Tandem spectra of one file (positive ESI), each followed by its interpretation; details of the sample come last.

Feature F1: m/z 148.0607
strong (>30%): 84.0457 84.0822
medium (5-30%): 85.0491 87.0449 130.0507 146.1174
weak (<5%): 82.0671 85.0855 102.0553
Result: Losses from the precursor: CH2O2 + H2O to 84.0457. Fragments with one fitting formula: 130.0507 C5H8NO3+. No formula scored well. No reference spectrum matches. Observed at 0.6 min.

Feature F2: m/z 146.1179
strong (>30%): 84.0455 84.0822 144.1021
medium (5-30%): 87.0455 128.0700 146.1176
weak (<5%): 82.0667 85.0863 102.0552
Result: Ion formula C7H16NO2+; adduct and structure open. This scan alone may not settle the call. Observed at 0.6 min.

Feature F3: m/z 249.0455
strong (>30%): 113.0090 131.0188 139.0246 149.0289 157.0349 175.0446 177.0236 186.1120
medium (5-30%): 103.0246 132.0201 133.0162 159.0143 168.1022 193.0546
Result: Losses from the precursor: C2H2O3 to 175.0446. No formula scored well. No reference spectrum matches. Observed at 0.8 min.

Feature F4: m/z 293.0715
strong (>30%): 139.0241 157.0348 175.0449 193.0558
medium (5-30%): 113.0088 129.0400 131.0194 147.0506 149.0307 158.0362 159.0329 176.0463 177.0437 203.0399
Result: Losses from the precursor: C6H10O5 to 131.0194, C6H12O6 to 113.0088. No formula scored well. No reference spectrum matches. Observed at 0.8 min.

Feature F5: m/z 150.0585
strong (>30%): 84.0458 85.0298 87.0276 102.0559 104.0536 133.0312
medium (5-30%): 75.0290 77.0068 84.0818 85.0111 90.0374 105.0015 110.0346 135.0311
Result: Ion C5H12NO2S+, likely [M+H]+ of C5H11NO2S; structure open. This scan alone may not settle the call. Observed at 0.8 min.
Structure candidates for C5H11NO2S [M+H]+, most likely first: Methionine, CSCCC(N)C(=O)O (0.33) | 4-amino-4-methylsulfanylbutanoic acid, CSC(N)CCC(=O)O (0.05) | none of these (0.62)
Peak assignments: m/z 84.0818 C5H10N+ | m/z 85.0111 C4H5S+ | m/z 90.0374 C3H8NS+ | m/z 102.0559 C4H8NO2+ | m/z 104.0536 C4H10NS+ | m/z 105.0015 C3H5O2S+ | m/z 133.0312 C5H9O2S+

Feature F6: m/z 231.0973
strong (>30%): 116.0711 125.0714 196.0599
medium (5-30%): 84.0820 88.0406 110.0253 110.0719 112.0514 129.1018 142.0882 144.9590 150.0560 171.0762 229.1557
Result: Ion formula C9H15N2O5+; adduct and structure open. Class: Carboxylic acids and derivatives. This scan alone may not settle the call. Observed at 0.8 min.
Peak assignments: m/z 88.0406 C3H6NO2+ | m/z 116.0711 C5H10NO2+ | m/z 125.0714 C6H9N2O+ | m/z 129.1018 C6H13N2O+ | m/z 150.0560 C8H8NO2+ | m/z 171.0762 C7H11N2O3+

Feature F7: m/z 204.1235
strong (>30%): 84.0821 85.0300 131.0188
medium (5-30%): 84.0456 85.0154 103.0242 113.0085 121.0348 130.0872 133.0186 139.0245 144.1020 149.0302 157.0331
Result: Tentative composition C9H18NO4+. Some main peaks are unassigned, so the spectrum may be mixed. Observed at 0.8 min.

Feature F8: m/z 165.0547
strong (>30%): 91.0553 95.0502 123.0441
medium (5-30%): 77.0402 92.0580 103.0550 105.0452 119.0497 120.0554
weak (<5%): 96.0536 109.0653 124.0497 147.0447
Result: Tentative composition C9H9O3+. This scan alone may not settle the call. Observed at 0.9 min.
Peak assignments: m/z 91.0553 C7H7+ | m/z 95.0502 C6H7O+ | m/z 103.0550 C8H7+ | m/z 119.0497 C8H7O+ | m/z 123.0441 C7H7O2+

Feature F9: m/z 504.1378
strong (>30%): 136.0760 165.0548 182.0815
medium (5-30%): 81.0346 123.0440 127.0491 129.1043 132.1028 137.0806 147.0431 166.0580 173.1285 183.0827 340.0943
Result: Fragments with one fitting formula: 173.1285 C8H17N2O2+, 136.0760 C8H10NO+, 132.1028 C6H14NO2+, 123.0440 C7H7O2+. Often a marker: 136.0760 (tyrosine immonium); isomers are possible. No formula scored well. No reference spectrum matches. Observed at 1.0 min.

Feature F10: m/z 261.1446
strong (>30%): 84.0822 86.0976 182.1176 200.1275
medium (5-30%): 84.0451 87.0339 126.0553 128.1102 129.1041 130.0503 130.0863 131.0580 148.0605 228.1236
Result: Ion formula C11H21N2O5+; adduct and structure open. This scan alone may not settle the call. Observed at 1.1 min.

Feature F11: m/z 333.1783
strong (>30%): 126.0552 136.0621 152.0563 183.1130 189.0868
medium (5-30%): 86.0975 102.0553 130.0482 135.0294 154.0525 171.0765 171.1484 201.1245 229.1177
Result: Fragments with one fitting formula: 171.0765 C7H11N2O3+, 136.0621 C5H6N5+, 126.0552 C6H8NO2+, 102.0553 C4H8NO2+. Often a marker: 136.0621 (protonated adenine); isomers are possible. No formula scored well. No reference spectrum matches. Observed at 1.3 min.

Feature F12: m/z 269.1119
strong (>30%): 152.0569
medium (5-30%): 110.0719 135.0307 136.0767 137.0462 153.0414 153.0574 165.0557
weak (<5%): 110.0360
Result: Fragments with one fitting formula: 137.0462 C5H5N4O+, 135.0307 C5H3N4O+, 110.0719 C5H8N3+. No formula scored well. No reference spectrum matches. Observed at 1.3 min.

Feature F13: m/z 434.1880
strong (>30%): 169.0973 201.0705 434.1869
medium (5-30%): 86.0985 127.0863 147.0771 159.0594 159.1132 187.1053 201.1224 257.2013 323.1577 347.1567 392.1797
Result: Losses from the precursor: C2H2O to 392.1797. Fragments with one fitting formula: 169.0973 C8H13N2O2+, 159.1132 C7H15N2O2+, 147.0771 C5H11N2O3+. No formula scored well. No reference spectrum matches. Observed at 1.4 min.

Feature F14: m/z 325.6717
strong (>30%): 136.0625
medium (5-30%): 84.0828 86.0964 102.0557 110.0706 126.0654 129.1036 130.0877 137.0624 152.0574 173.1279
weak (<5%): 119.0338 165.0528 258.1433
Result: Fragments with one fitting formula: 102.0557 C4H8NO2+, 86.0964 C5H12N+. No formula scored well. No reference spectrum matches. Observed at 1.5 min.

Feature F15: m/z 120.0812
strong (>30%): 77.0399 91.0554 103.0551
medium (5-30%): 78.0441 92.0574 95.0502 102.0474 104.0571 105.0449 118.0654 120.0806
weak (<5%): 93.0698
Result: Tentative composition C8H10N+. This scan alone may not settle the call. Observed at 1.6 min.
Peak assignments: m/z 91.0554 C7H7+ | m/z 102.0474 C8H6+• | m/z 103.0551 C8H7+ | m/z 120.0806 C8H10N+ precursor

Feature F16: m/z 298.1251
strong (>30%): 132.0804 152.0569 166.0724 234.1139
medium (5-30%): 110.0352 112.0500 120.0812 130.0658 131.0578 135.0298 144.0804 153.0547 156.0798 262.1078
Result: Fragments with one fitting formula: 166.0724 C6H8N5O+, 130.0658 C9H8N+, 120.0812 C8H10N+. Often a marker: 120.0812 (phenylalanine immonium); isomers are possible. No formula scored well. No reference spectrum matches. Observed at 1.9 min.

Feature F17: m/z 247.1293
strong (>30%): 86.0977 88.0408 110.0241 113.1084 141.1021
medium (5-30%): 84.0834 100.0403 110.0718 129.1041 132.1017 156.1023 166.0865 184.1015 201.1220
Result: Ion formula C10H19N2O5+; adduct and structure open. Class: Carboxylic acids and derivatives. This scan alone may not settle the call. Observed at 2.1 min.
Peak assignments: m/z 100.0403 C4H6NO2+ | m/z 110.0241 C5H4NO2+ | m/z 113.1084 C6H13N2+ | m/z 132.1017 C6H14NO2+ | m/z 141.1021 C7H13N2O+ | m/z 156.1023 C8H14NO2+ | m/z 166.0865 C9H12NO2+

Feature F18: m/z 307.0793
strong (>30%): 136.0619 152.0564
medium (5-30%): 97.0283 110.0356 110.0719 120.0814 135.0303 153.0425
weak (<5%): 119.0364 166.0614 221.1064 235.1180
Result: Fragments with one fitting formula: 136.0619 C5H6N5+, 135.0303 C5H3N4O+, 120.0814 C8H10N+, 110.0719 C5H8N3+, 110.0356 C4H4N3O+, 97.0283 C5H5O2+. Often a marker: 136.0619 (protonated adenine); isomers are possible. Formula candidates: C12H15N6S2+, score 0.10. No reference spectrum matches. Observed at 2.6 min.

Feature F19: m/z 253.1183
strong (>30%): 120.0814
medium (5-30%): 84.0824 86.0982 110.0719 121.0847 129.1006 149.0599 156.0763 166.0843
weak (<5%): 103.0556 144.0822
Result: [M+H]+ of C12H16N2O4; a weak lead is Ser-phe, NC(CO)C(=O)NC(Cc1ccccc1)C(=O)O or something close to it. Class: Carboxylic acids and derivatives. Observed at 2.8 min.
Structure candidates for C12H16N2O4 [M+H]+, most likely first: Ser-phe, NC(CO)C(=O)NC(Cc1ccccc1)C(=O)O (0.66) | none of these (0.34)
Peak assignments: m/z 120.0814 C8H10N+ | m/z 149.0599 C9H9O2+

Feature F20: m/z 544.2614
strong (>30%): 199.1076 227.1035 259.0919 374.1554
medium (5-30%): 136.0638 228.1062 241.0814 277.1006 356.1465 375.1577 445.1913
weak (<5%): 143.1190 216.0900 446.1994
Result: Ion C23H38N5O10+, likely [M+H]+ of C23H37N5O10; structure open. Class: Polypeptides. Observed at 2.9 min.
Structure candidates for C23H37N5O10 [M+H]+, most likely first: CC(NC(=O)C(N)C(C)C)C(=O)N1CCCC1C(=O)NC(CCC(=O)O)C(=O)NC(CCC(=O)O)C(=O)O (0.53) | CC(N)C(=O)NC(C(=O)N1CCCC1C(=O)NC(CCC(=O)O)C(=O)NC(CCC(=O)O)C(=O)O)C(C)C (in silico) (0.04) | none of these (0.43)
Peak assignments: m/z 143.1190 C7H15N2O+ | m/z 199.1076 C9H15N2O3+ | m/z 227.1035 C10H15N2O4+ | m/z 259.0919 C8H13N5O5+• | m/z 277.1006 C5H17N4O9+ | m/z 356.1465 C15H22N3O7+

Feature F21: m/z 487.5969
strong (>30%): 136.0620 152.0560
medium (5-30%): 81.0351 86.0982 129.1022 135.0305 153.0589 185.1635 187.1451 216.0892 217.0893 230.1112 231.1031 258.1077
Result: Fragments with one fitting formula: 136.0620 C5H6N5+, 135.0305 C5H3N4O+, 129.1022 C6H13N2O+. Often a marker: 136.0620 (protonated adenine); isomers are possible. No formula scored well. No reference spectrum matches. Observed at 2.9 min.

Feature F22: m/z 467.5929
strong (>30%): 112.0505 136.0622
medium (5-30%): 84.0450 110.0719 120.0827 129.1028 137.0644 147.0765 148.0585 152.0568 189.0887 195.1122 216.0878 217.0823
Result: Fragments with one fitting formula: 147.0765 C5H11N2O3+, 136.0622 C5H6N5+, 129.1028 C6H13N2O+, 112.0505 C4H6N3O+, 110.0719 C5H8N3+, 84.0450 C4H6NO+. Often a marker: 136.0622 (protonated adenine); isomers are possible. No formula scored well. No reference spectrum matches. Observed at 2.9 min.

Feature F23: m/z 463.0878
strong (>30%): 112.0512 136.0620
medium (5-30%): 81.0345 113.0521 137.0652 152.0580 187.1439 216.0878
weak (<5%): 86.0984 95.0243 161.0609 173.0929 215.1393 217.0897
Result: Fragments with one fitting formula: 136.0620 C5H6N5+, 112.0512 C4H6N3O+. Often a marker: 136.0620 (protonated adenine); isomers are possible. No formula scored well. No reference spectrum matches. Observed at 3.0 min.

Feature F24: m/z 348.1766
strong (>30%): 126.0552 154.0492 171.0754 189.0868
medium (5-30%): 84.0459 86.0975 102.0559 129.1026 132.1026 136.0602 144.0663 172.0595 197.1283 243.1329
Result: [M+H]+ of C14H25N3O7; a weak lead is Ser-Glu-Ile, CCC(C)C(NC(=O)C(CCC(=O)O)NC(=O)C(N)CO)C(=O)O or something close to it. Observed at 3.1 min.
Structure candidates for C14H25N3O7 [M+H]+, most likely first: Ser-Glu-Leu, CC(C)CC(NC(=O)C(CCC(=O)O)NC(=O)C(N)CO)C(=O)O (0.12) | Ser-Glu-Ile, CCC(C)C(NC(=O)C(CCC(=O)O)NC(=O)C(N)CO)C(=O)O (0.10) | none of these (0.78)
Peak assignments: m/z 86.0975 C5H12N+ | m/z 102.0559 C4H8NO2+ | m/z 126.0552 C6H8NO2+ | m/z 129.1026 C6H13N2O+ | m/z 132.1026 C6H14NO2+ | m/z 136.0602 C4H10NO4+ | m/z 144.0663 C6H10NO3+ | m/z 189.0868 C7H13N2O4+ | m/z 197.1283 C10H17N2O2+

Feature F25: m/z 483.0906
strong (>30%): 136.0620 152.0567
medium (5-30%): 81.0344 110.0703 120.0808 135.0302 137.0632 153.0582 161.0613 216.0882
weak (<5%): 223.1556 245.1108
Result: Fragments with one fitting formula: 136.0620 C5H6N5+, 135.0302 C5H3N4O+, 120.0808 C8H10N+. Often a marker: 136.0620 (protonated adenine); isomers are possible. No formula scored well. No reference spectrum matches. Observed at 3.1 min.

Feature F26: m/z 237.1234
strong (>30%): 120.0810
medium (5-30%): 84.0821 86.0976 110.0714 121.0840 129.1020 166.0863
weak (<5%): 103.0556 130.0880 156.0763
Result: Ion C12H17N2O3+, likely [M+H]+ of C12H16N2O3; structure open. Class: Carboxylic acids and derivatives. This scan alone may not settle the call. Observed at 3.1 min.
Structure candidates for C12H16N2O3 [M+H]+, most likely first: 2-(ethylcarbamoylamino)-3-phenylpropanoic acid, CCNC(=O)NC(Cc1ccccc1)C(=O)O (0.13) | Ala-phe, CC(N)C(=O)NC(Cc1ccccc1)C(=O)O (0.10) | beta-Ala-Phe, NCCC(=O)NC(Cc1ccccc1)C(=O)O (0.04) | none of these (0.73)
Peak assignments: m/z 86.0976 C5H12N+ | m/z 120.0810 C8H10N+ | m/z 129.1020 C6H13N2O+ | m/z 166.0863 C9H12NO2+

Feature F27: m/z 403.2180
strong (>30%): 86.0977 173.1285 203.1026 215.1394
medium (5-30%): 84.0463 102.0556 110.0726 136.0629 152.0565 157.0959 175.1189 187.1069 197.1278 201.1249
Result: Fragments with one fitting formula: 173.1285 C8H17N2O2+, 102.0556 C4H8NO2+. No formula scored well. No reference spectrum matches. Observed at 3.2 min.

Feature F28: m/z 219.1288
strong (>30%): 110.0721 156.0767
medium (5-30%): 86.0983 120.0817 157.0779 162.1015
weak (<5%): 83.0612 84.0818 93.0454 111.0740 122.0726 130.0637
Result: No formula scored well. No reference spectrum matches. Observed at 3.2 min.

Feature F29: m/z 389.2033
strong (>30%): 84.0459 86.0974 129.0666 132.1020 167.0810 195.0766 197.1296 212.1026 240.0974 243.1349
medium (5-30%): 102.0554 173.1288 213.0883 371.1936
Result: Ion formula C16H29N4O7+; adduct and structure open. Observed at 3.2 min.
Peak assignments: m/z 86.0974 C5H12N+ | m/z 102.0554 C4H8NO2+ | m/z 129.0666 C5H9N2O2+ | m/z 132.1020 C6H14NO2+ | m/z 167.0810 C8H11N2O2+ | m/z 173.1288 C8H17N2O2+ | m/z 195.0766 C9H11N2O3+ | m/z 197.1296 C10H17N2O2+ | m/z 213.0883 C9H13N2O4+ | m/z 243.1349 C11H19N2O4+ | m/z 371.1936 C16H27N4O6+

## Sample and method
Species: Kyphosus hawaiiensis
Acquired on: maXis
Preparation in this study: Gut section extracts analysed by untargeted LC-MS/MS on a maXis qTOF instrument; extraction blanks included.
This injection: material: gut (foregut or midgut); treatment: wild diet; setting: wild-caught
Data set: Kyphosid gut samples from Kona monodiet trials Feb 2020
